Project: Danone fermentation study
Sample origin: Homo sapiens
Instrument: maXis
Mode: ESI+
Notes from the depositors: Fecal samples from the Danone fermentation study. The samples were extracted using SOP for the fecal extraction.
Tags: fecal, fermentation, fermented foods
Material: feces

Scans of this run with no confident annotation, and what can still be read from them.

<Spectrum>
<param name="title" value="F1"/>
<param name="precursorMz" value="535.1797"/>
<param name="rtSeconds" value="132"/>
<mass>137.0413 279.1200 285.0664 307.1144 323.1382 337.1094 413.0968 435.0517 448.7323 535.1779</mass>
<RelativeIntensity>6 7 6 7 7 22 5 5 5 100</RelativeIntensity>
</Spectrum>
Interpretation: Formula: undetermined. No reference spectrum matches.

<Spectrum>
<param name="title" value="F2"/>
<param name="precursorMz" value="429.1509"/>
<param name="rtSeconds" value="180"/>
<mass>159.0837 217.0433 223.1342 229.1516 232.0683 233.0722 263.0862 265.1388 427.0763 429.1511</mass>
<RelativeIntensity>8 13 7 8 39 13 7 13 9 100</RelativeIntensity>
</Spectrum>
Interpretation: Best ion formula, uncertain: C21H26NaO8+. This scan alone may not settle the call.

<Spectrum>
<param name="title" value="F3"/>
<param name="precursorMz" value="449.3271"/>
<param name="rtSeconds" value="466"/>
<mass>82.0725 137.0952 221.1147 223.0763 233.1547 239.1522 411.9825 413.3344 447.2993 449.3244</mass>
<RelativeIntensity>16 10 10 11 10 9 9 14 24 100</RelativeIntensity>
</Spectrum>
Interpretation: Formula: undetermined. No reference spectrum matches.

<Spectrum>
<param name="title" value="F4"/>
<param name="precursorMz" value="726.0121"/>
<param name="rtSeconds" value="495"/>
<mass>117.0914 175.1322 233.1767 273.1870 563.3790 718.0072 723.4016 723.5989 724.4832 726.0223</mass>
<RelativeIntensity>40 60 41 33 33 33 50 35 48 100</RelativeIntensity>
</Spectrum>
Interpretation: By mass alone: 117.0914 C6H13O2+. Formula: undetermined. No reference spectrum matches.

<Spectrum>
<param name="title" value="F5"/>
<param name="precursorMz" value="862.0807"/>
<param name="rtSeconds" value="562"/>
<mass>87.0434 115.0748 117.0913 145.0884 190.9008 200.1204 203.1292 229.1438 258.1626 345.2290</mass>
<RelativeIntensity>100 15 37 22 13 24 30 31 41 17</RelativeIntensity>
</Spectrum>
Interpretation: By mass alone: 117.0913 C6H13O2+, 87.0434 C4H7O2+. Formula: undetermined. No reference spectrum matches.

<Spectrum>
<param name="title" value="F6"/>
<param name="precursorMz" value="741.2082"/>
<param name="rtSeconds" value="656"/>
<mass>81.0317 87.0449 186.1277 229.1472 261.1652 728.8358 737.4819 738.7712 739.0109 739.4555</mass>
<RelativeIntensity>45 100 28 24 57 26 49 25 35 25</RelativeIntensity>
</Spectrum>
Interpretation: By mass alone: 87.0449 C4H7O2+. Formula: undetermined. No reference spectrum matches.

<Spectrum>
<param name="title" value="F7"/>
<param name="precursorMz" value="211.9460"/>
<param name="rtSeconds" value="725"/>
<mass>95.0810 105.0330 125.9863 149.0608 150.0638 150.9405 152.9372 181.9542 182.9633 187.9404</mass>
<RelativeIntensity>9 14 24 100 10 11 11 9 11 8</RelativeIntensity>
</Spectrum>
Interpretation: Formula: undetermined. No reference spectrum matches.
